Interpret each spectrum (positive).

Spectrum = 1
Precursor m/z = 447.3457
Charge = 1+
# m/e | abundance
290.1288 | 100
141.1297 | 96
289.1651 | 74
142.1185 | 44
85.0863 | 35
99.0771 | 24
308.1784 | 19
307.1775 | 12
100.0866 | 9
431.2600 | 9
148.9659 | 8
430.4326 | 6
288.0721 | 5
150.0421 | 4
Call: Tentative composition C28H47O4+. A better scan would help confirm this. Some main peaks are unassigned, so the spectrum may be mixed. Observed at 952 s.

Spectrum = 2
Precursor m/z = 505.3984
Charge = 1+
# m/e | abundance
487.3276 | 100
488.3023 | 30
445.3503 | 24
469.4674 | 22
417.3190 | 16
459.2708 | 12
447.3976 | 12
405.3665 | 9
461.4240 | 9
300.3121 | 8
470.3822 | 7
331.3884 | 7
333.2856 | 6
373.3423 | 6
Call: Tentative composition C30H53N2O4+. A better scan would help confirm this. Some main peaks are unassigned, so the spectrum may be mixed. Observed at 953 s.

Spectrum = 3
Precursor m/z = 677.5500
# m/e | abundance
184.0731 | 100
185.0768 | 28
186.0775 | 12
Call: Likely inorganic or metal-containing ion. A better scan would help confirm this. Observed at 959 s.

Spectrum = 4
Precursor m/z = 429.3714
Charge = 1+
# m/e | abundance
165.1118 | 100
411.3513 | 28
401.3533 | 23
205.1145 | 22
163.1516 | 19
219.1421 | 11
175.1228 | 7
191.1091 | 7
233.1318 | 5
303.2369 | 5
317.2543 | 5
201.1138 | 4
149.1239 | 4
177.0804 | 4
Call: The ion is C29H49O2+. A better scan would help confirm this. Some main peaks are unassigned, so the spectrum may be mixed. Observed at 959 s.

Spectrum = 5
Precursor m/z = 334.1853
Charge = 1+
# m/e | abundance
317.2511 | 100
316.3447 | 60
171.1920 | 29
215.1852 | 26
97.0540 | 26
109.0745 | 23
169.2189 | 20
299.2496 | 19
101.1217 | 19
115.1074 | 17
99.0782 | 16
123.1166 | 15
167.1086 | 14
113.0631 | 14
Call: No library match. Formula: undetermined. Small ions: 123.1166 C9H15+. Observed at 966 s.

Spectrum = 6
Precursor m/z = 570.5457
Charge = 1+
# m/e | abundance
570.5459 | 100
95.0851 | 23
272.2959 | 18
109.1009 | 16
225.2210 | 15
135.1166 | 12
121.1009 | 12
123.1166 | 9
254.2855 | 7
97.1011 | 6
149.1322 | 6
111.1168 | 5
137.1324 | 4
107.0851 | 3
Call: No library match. Formula: undetermined. Small ions: 149.1322 C11H17+, 135.1166 C10H15+, 123.1166 C9H15+, 121.1009 C9H13+, 111.1168 C8H15+, 109.1009 C8H13+, 97.1011 C7H13+, 95.0851 C7H11+. Observed at 968 s.

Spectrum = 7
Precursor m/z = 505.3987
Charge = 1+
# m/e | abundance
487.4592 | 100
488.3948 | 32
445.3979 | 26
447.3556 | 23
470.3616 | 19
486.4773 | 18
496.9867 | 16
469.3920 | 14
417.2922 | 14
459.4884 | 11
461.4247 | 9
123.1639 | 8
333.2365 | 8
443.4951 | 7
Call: Tentative composition C30H53N2O4+. A better scan would help confirm this. Observed at 977 s.

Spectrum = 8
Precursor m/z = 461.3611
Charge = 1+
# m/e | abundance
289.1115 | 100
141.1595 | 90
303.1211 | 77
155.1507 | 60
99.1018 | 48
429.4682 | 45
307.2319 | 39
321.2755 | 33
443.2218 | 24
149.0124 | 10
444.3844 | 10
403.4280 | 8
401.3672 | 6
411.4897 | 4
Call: The ion is C29H49O4+. A better scan would help confirm this. Some main peaks are unassigned, so the spectrum may be mixed. Observed at 982 s.

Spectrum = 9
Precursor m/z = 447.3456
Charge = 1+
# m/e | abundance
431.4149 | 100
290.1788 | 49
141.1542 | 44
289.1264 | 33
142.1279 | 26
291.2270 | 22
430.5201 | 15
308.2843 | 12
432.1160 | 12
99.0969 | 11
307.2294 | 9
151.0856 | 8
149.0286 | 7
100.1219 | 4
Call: Tentative composition C28H47O4+. Some main peaks are unassigned, so the spectrum may be mixed. Observed at 986 s.

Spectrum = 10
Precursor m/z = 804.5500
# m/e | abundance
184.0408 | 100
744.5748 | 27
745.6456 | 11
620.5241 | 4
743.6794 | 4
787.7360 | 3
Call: Tentative composition C46H79NO8P+. A better scan would help confirm this. Observed at 1004 s.

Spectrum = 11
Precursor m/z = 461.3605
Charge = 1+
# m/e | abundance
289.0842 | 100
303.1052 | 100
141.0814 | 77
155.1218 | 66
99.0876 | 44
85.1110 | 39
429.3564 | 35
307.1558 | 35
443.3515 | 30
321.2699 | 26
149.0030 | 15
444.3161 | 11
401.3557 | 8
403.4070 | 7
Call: Tentative composition C29H49O4+. A better scan would help confirm this. Some main peaks are unassigned, so the spectrum may be mixed. Observed at 1015 s.

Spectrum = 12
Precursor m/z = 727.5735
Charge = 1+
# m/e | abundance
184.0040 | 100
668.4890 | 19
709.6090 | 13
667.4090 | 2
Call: Tentative composition C41H80N2O6P+. A better scan would help confirm this. Observed at 1027 s.

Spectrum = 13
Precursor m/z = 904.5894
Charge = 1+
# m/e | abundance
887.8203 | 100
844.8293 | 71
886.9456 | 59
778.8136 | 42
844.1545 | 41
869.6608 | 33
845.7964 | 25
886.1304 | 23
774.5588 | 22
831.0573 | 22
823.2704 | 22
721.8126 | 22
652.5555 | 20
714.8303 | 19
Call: Tentative composition C47H87NO13P+. A better scan would help confirm this. Some main peaks are unassigned, so the spectrum may be mixed. Observed at 1030 s.

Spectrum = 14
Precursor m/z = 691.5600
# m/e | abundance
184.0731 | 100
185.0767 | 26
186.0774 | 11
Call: Likely inorganic or metal-containing ion. A better scan would help confirm this. Observed at 1031 s.

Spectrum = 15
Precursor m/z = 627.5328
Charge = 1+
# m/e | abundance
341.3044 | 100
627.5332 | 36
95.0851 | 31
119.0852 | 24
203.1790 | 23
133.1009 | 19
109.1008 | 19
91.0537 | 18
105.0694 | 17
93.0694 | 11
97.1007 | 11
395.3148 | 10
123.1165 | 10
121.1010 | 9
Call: Tentative composition C41H71O4+. Observed at 1032 s.

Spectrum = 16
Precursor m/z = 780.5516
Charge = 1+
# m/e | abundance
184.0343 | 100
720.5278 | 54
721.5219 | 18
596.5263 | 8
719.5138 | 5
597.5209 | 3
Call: The ion is C44H79NO8P+. Observed at 1035 s.

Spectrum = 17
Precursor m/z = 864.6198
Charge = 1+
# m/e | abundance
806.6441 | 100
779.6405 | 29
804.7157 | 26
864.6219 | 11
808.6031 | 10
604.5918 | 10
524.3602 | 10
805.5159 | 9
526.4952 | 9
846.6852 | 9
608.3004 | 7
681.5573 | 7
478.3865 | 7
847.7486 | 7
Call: Tentative composition C46H90NO11S+. A better scan would help confirm this. Observed at 1045 s.

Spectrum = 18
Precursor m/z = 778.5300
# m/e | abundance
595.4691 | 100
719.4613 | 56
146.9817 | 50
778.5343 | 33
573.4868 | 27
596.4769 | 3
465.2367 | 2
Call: Tentative composition C42H78NNaO8P+. Observed at 1051 s.

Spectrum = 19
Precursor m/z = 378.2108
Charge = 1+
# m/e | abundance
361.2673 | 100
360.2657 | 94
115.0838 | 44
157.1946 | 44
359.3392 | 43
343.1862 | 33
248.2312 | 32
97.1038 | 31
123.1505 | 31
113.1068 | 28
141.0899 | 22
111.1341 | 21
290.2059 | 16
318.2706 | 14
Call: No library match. Formula: undetermined. Small ions: 157.1946 C11H25+, 113.1068 C6H13N2+. Observed at 1052 s.

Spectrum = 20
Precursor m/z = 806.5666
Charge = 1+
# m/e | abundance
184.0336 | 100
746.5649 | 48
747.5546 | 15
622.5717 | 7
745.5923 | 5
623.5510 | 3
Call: Tentative composition C46H81NO8P+. A better scan would help confirm this. Observed at 1054 s.

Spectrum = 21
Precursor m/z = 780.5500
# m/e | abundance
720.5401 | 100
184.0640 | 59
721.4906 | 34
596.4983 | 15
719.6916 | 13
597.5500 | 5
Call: Tentative composition C44H79NO8P+. Observed at 1064 s.

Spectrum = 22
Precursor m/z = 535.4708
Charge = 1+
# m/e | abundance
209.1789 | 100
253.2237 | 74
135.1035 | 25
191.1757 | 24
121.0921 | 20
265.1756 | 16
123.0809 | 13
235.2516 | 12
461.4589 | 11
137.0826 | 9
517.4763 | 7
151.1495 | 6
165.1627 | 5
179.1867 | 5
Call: The ion is C34H63O4+. A better scan would help confirm this. Observed at 1084 s.

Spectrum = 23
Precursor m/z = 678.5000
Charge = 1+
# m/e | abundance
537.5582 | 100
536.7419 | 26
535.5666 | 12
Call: Likely inorganic or metal-containing ion. A better scan would help confirm this. Observed at 1087 s.

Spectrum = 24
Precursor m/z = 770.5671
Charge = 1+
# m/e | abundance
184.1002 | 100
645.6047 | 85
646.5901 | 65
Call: A weak lead: PE 38:3, C43H80NO8P, [M+H]+. Observed at 1095 s.

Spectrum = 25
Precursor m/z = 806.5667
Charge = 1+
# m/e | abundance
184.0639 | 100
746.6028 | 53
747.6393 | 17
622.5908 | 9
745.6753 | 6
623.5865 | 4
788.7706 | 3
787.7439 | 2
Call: Tentative composition C46H81NO8P+. Likely class: Glycerophospholipids. Observed at 1117 s.

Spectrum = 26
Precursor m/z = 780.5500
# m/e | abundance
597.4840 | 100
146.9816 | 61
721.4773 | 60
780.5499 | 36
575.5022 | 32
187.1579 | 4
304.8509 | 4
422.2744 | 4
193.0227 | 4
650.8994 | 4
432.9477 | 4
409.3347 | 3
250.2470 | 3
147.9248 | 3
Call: C42H80NNaO8P+; most likely C42H80NO8P as [M+Na]+. No structure assigned. Likely class: Glycerophospholipids. Observed at 1138 s.

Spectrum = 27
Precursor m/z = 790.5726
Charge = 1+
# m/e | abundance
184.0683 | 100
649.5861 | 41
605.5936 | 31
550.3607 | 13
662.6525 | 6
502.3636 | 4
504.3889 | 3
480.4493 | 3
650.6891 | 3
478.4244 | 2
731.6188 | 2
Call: Tentative composition C46H81NO7P+. Some main peaks are unassigned, so the spectrum may be mixed. Observed at 1156 s.

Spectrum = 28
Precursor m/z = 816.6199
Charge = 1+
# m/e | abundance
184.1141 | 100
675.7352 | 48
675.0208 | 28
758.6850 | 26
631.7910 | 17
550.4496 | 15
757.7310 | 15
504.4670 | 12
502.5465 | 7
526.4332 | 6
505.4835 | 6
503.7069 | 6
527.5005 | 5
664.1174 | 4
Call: Tentative composition C44H87N3O8P+. Another ion of the same compound would help confirm this. Observed at 1159 s.

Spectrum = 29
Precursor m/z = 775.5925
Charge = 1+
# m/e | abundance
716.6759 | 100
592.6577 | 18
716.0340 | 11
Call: Tentative composition C42H84N2O8P+. A better scan would help confirm this. Some main peaks are unassigned, so the spectrum may be mixed. Observed at 1165 s.

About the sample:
Source: Homo sapiens
Acquired on: LTQ Velos ETD
Preparation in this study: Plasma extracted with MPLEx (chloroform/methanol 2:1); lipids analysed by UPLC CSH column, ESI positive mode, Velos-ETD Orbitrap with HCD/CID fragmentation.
Method: LC-MS/MS lipidomics, positive mode
Material: blood plasma
Title: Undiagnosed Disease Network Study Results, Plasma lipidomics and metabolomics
